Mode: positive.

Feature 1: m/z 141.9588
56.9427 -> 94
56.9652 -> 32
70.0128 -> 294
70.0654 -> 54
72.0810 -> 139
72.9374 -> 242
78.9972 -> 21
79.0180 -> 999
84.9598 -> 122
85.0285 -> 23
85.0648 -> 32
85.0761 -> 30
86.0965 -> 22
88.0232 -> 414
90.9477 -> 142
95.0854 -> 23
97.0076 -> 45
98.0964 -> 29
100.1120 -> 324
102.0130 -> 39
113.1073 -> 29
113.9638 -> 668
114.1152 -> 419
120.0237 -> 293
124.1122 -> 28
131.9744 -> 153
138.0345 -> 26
Likely iron adduct ion: FeC3H4NO2+. A better scan would help confirm this. It comes off at 3.8 min.

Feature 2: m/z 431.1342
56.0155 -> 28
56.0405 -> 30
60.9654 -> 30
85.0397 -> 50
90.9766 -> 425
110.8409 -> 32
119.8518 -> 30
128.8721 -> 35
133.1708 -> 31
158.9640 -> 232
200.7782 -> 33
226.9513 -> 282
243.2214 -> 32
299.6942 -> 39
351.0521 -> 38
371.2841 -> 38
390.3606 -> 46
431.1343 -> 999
Ion formula C20H25ClN2NaO5+; adduct and structure open. This ion alone may not settle the call. It comes off at 3.7 min.

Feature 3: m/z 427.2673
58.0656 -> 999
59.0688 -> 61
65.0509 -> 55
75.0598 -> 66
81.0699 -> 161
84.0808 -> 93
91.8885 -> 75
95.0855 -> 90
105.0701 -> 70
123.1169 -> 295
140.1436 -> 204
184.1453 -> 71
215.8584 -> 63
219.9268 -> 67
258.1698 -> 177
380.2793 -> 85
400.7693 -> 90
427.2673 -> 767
Ion formula C21H40NaO7+; adduct and structure open. This ion alone may not settle the call. It comes off at 3.9 min.

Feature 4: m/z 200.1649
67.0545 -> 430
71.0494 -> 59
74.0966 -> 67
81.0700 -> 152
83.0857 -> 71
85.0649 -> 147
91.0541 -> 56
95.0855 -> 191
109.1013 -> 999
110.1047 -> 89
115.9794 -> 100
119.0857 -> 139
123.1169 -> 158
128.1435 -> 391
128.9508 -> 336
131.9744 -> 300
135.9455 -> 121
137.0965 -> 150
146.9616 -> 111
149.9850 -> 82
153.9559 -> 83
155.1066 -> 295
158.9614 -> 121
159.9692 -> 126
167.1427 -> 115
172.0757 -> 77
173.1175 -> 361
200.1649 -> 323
Best ion formula, uncertain: C11H22NO2+. This spectrum alone may not be enough to confirm it. It comes off at 3.8 min.
Peaks:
  67.0545 C5H7+
  71.0494 C4H7O+
  81.0700 C6H9+
  83.0857 C6H11+
  85.0649 C5H9O+
  91.0541 C7H7+
  95.0855 C7H11+
  109.1013 C8H13+ loss of C3H9NO2
  119.0857 C9H11+ loss of C2H11NO2
  123.1169 C9H15+ loss of C2H7NO2
  137.0965 C9H13O+ loss of C2H9NO
  155.1066 C9H15O2+ loss of C2H7N
  200.1649 C11H22NO2+ precursor

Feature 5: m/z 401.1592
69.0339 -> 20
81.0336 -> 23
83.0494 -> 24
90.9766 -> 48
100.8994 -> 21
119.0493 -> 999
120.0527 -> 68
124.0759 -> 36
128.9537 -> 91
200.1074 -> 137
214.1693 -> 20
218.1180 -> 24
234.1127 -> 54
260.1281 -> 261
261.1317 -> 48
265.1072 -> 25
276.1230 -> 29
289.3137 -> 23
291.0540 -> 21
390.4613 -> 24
Likely formula C22H24O7 ([M+H]+, ion C22H25O7+). A better scan would help confirm this. It comes off at 3.8 min.
Peaks:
  119.0493 C8H7O+

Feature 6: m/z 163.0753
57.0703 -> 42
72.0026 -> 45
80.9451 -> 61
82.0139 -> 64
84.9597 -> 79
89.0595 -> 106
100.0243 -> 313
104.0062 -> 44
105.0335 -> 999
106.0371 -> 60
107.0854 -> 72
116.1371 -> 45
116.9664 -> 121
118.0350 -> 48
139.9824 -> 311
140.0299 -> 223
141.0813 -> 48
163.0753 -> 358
Ion formula C10H11O2+; adduct and structure open. Possibly formed in the source. It comes off at 3.9 min.

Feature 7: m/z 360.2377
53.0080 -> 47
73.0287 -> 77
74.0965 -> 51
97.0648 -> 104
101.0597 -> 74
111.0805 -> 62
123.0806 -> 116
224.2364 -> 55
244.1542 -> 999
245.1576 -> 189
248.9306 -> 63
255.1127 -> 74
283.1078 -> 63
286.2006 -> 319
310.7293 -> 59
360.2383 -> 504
Best ion formula, uncertain: C18H34NO6+. A better scan would help confirm this. It comes off at 3.9 min.
Peaks:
  73.0287 C3H5O2+
  74.0965 C4H12N+
  97.0648 C6H9O+
  101.0597 C5H9O2+
  111.0805 C7H11O+
  123.0806 C8H11O+
  244.1542 C12H22NO4+
  286.2006 C15H28NO4+ loss of C3H6O2
  360.2383 C18H34NO6+ precursor

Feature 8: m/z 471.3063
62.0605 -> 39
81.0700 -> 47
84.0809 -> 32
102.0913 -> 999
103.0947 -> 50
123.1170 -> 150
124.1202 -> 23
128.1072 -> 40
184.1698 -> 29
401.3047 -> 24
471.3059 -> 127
Best ion formula, uncertain: C24H43N2O7+. It comes off at 3.8 min.
Peaks:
  81.0700 C6H9+
  102.0913 C5H12NO+
  123.1170 C9H15+
  471.3059 C24H43N2O7+ precursor

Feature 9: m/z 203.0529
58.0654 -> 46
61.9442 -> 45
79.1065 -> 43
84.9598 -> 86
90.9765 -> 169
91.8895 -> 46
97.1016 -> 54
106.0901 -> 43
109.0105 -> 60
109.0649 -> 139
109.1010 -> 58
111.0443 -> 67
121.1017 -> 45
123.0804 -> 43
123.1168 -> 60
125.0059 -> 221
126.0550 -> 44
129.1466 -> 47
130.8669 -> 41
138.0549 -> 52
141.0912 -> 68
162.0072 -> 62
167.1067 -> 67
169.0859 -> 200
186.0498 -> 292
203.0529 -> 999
Ion formula C12H11OS+; adduct and structure open. A better scan would help confirm this. It comes off at 3.7 min.

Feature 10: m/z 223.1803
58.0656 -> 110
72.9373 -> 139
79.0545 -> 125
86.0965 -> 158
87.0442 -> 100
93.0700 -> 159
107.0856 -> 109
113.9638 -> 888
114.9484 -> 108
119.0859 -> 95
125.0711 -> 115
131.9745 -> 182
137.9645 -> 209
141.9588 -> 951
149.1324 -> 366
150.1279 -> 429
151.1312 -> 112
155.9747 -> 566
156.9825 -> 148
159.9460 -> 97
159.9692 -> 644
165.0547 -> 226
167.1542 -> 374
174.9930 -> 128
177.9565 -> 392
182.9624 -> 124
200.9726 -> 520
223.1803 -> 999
Best ion formula, uncertain: C13H23N2O+. A better scan would help confirm this. Some main peaks are unassigned, so the spectrum may be mixed. It comes off at 3.8 min.

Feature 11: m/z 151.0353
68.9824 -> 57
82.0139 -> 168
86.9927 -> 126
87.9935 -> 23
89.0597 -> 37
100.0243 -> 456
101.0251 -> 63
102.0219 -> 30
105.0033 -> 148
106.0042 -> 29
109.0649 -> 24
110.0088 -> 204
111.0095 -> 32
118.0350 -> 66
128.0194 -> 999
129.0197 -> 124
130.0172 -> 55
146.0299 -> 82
Likely magnesium adduct ion: MgC5H7N2O2+. It comes off at 3.8 min.

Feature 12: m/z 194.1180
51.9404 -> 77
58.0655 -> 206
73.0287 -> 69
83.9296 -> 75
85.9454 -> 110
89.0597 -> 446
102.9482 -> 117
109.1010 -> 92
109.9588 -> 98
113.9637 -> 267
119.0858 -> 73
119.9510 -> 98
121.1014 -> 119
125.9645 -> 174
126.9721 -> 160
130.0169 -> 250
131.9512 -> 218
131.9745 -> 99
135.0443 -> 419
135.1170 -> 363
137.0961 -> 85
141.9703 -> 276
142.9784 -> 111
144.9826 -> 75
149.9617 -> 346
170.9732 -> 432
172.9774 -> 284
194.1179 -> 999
Best ion formula, uncertain: C11H16NO2+. A better scan would help confirm this. Some main peaks are unassigned, so the spectrum may be mixed. It comes off at 3.7 min.

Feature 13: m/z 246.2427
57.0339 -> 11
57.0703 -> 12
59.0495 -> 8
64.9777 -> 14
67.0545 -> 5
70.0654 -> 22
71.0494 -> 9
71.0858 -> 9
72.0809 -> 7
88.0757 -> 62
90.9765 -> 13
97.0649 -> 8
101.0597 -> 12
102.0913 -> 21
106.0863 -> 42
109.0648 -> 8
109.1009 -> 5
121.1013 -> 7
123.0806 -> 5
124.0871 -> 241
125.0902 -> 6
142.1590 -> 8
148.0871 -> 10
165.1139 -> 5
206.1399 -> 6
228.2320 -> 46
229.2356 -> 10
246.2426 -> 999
Ion formula C14H32NO2+; adduct and structure open. It comes off at 3.7 min.

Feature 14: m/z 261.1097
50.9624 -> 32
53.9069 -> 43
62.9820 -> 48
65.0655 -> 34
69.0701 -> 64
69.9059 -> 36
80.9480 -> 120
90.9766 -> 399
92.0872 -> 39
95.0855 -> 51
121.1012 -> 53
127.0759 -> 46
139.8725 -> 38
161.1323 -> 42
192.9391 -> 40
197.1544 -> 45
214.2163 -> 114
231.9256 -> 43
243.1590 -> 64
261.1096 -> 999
Ion formula C13H18NaO4+; adduct and structure open. This ion alone may not settle the call. It comes off at 3.8 min.

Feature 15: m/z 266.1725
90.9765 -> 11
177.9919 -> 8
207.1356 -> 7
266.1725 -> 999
Best ion formula, uncertain: C13H25NNaO3+. A better scan would help confirm this. It comes off at 3.8 min.

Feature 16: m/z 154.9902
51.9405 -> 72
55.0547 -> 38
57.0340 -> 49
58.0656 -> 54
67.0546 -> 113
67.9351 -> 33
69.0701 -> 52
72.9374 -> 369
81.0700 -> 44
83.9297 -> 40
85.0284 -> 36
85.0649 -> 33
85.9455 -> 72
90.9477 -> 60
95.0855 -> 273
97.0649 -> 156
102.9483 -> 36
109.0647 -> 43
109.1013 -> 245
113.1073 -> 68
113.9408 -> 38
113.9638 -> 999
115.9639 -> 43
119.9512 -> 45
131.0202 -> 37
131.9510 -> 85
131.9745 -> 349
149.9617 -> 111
Likely iron adduct ion: FeC4H7N2O+. It comes off at 3.7 min.

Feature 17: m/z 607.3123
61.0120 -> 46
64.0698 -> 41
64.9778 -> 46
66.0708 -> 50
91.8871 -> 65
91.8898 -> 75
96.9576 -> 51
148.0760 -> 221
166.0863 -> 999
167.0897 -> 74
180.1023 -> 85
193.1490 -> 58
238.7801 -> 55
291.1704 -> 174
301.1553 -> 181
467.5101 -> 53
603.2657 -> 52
Best ion formula, uncertain: C33H43N4O7+. It comes off at 3.9 min.
Peaks:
  148.0760 C9H10NO+
  166.0863 C9H12NO2+
  180.1023 C10H14NO2+
  291.1704 C16H23N2O3+
  301.1553 C17H21N2O3+

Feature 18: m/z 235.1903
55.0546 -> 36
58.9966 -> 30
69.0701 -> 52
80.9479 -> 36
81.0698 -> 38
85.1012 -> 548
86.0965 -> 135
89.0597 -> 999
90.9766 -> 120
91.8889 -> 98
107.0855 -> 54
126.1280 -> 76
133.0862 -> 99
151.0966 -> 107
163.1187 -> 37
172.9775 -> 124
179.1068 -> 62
By mass alone: 151.0966 C6H15O4+, 133.0862 C6H13O3+, 126.1280 C8H16N+, 89.0597 C4H9O2+, 86.0965 C5H12N+, 85.1012 C6H13+. Often a marker: 89.0597 (polyethylene glycol unit); isomers are possible. It comes off at 3.9 min.

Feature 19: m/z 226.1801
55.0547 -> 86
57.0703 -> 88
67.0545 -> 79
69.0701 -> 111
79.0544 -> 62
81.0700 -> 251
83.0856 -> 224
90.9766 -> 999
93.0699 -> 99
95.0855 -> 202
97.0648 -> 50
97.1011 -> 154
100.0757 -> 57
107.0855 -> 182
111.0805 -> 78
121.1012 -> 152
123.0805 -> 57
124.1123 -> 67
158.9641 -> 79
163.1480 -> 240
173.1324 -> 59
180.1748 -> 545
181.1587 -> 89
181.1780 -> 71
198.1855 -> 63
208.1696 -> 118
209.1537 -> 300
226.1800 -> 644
Best ion formula, uncertain: C13H24NO2+. It comes off at 3.8 min.
Peaks:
  55.0547 C4H7+
  57.0703 C4H9+
  67.0545 C5H7+
  69.0701 C5H9+
  79.0544 C6H7+
  81.0700 C6H9+
  83.0856 C6H11+
  93.0699 C7H9+
  95.0855 C7H11+
  97.0648 C6H9O+
  97.1011 C7H13+
  100.0757 C5H10NO+
  107.0855 C8H11+
  111.0805 C7H11O+
  121.1012 C9H13+
  123.0805 C8H11O+
  124.1123 C8H14N+
  163.1480 C12H19+ loss of CH5NO2
  173.1324 C13H17+ loss of 2 H2O + NH3
  180.1748 C12H22N+ loss of CH2O2
  181.1587 C12H21O+ loss of CH3NO
  198.1855 C12H24NO+ loss of CO
  208.1696 C13H22NO+ loss of H2O
  209.1537 C13H21O2+ loss of NH3
  226.1800 C13H24NO2+ precursor

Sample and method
Species: Homo sapiens
Acquired on: Q Exactive
Run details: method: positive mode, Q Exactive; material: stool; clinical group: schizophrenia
Title: Schizophrenia and aging study
Accession: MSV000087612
